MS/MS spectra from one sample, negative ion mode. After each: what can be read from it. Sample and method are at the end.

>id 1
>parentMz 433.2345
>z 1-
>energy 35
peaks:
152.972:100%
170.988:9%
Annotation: Ion formula probably C21H38O7P-. This scan alone may not settle the call. Much of the strong signal is not assigned to this ion. Retention 1877 s.

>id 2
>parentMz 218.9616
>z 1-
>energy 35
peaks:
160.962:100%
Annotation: Composition C8H5Cl2O3-; not identified further. This scan alone may not settle the call. Much of the strong signal is not assigned to this ion. Retention 1878 s.

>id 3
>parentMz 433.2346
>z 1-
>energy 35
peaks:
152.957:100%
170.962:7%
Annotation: Ion formula probably C21H38O7P-. This scan alone may not settle the call. Much of the strong signal is not assigned to this ion. Retention 1879 s.

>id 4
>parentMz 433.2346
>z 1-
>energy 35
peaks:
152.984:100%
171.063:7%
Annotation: Ion formula probably C21H38O7P-. This scan alone may not settle the call. Retention 1880 s.

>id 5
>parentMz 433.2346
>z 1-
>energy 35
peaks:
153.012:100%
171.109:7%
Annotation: A weak lead: LPA 18:2, C21H39O7P, [M-H]-. This scan alone may not settle the call. Retention 1882 s.

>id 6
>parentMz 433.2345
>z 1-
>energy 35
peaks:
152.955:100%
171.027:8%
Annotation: Ion formula probably C21H38O7P-. This scan alone may not settle the call. Much of the strong signal is not assigned to this ion. Retention 1884 s.

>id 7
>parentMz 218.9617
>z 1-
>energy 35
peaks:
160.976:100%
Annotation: Ion formula probably C8H5Cl2O3-. Much of the strong signal is not assigned to this ion. Retention 1884 s.

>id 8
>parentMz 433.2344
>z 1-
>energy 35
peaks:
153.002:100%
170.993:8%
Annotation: Ion formula probably C21H38O7P-. This scan alone may not settle the call. Much of the strong signal is not assigned to this ion. Retention 1885 s.

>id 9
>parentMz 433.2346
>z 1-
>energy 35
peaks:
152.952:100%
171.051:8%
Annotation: Ion formula probably C21H38O7P-. This scan alone may not settle the call. Much of the strong signal is not assigned to this ion. Retention 1887 s.

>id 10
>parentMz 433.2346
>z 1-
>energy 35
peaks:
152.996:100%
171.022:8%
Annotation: A weak lead: LPA 18:2, C21H39O7P, [M-H]-. This scan alone may not settle the call. Retention 1888 s.

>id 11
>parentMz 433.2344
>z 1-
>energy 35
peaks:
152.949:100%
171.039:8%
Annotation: Ion formula probably C21H38O7P-. This scan alone may not settle the call. Much of the strong signal is not assigned to this ion. Retention 1890 s.

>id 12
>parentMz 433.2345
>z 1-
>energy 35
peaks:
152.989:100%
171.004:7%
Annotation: A weak lead: LPA 18:2, C21H39O7P, [M-H]-. This scan alone may not settle the call. Retention 1892 s.

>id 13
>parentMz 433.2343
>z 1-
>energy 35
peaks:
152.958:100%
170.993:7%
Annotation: Ion formula probably C21H38O7P-. This scan alone may not settle the call. Much of the strong signal is not assigned to this ion. Retention 1893 s.

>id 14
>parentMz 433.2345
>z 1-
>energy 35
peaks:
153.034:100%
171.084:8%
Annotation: A weak lead: LPA 18:2, C21H39O7P, [M-H]-. This scan alone may not settle the call. Retention 1895 s.

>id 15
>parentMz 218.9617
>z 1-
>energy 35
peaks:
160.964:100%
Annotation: Ion formula probably C8H5Cl2O3-. Much of the strong signal is not assigned to this ion. Retention 1896 s.

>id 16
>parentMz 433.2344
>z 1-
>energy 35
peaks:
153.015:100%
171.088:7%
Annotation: Ion formula probably C21H38O7P-. This scan alone may not settle the call. Much of the strong signal is not assigned to this ion. Retention 1897 s.

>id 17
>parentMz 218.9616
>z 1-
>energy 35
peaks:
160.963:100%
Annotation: Composition C8H5Cl2O3-; not identified further. This scan alone may not settle the call. Much of the strong signal is not assigned to this ion. Retention 1898 s.

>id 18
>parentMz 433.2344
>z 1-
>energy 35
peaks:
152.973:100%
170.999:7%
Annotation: Ion formula probably C21H38O7P-. This scan alone may not settle the call. Much of the strong signal is not assigned to this ion. Retention 1899 s.

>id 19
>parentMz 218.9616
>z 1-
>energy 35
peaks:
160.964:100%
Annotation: Ion formula probably C8H5Cl2O3-. Much of the strong signal is not assigned to this ion. Retention 1900 s.

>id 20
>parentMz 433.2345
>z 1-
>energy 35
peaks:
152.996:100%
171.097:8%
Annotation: A weak lead: LPA 18:2, C21H39O7P, [M-H]-. Retention 1900 s.

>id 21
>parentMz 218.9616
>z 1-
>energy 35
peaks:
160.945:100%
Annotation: Ion formula probably C8H5Cl2O3-. This scan alone may not settle the call. Much of the strong signal is not assigned to this ion. Retention 1901 s.

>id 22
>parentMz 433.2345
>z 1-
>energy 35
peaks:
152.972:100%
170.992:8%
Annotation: Ion formula probably C21H38O7P-. This scan alone may not settle the call. Much of the strong signal is not assigned to this ion. Retention 1902 s.

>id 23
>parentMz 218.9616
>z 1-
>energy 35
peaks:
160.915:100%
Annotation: Ion formula probably C8H5Cl2O3-. This scan alone may not settle the call. Much of the strong signal is not assigned to this ion. Retention 1903 s.

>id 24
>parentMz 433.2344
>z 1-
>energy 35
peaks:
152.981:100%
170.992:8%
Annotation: Ion formula probably C21H38O7P-. This scan alone may not settle the call. Much of the strong signal is not assigned to this ion. Retention 1904 s.

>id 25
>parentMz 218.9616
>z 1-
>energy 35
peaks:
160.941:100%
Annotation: Composition C8H5Cl2O3-; not identified further. This scan alone may not settle the call. Much of the strong signal is not assigned to this ion. Retention 1905 s.

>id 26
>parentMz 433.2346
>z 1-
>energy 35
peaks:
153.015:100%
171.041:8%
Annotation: Ion formula probably C21H38O7P-. This scan alone may not settle the call. Much of the strong signal is not assigned to this ion. Retention 1905 s.

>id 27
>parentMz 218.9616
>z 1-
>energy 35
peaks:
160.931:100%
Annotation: Composition C8H5Cl2O3-; not identified further. This scan alone may not settle the call. Much of the strong signal is not assigned to this ion. Retention 1906 s.

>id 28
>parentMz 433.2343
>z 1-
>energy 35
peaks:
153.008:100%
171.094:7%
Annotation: Ion formula probably C21H38O7P-. This scan alone may not settle the call. Much of the strong signal is not assigned to this ion. Retention 1907 s.

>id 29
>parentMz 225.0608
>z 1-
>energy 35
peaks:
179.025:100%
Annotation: Ion formula probably C7H13O8-. Much of the strong signal is not assigned to this ion. Retention 1907 s.

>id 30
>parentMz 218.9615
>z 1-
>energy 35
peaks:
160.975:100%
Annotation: Ion formula probably C8H5Cl2O3-. Much of the strong signal is not assigned to this ion. Retention 1908 s.

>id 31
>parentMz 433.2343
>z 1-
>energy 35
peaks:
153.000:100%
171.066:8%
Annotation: Ion formula probably C21H38O7P-. This scan alone may not settle the call. Much of the strong signal is not assigned to this ion. Retention 1909 s.

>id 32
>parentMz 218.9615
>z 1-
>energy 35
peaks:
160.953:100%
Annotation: Composition C8H5Cl2O3-; not identified further. This scan alone may not settle the call. Much of the strong signal is not assigned to this ion. Retention 1910 s.

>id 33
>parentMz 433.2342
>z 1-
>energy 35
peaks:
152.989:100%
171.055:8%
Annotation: A weak lead: LPA 18:2, C21H39O7P, [M-H]-. This scan alone may not settle the call. Retention 1911 s.

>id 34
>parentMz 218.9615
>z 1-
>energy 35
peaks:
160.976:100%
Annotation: Ion formula probably C8H5Cl2O3-. This scan alone may not settle the call. Much of the strong signal is not assigned to this ion. Retention 1912 s.

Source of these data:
Listed for the study as a whole: Jatropha curcas, blank sample
MS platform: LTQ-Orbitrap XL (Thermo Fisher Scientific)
This injection: organism: Jatropha curcas; tissue: fruit; isolate: KDRI2022_SE15_JC0002
Study: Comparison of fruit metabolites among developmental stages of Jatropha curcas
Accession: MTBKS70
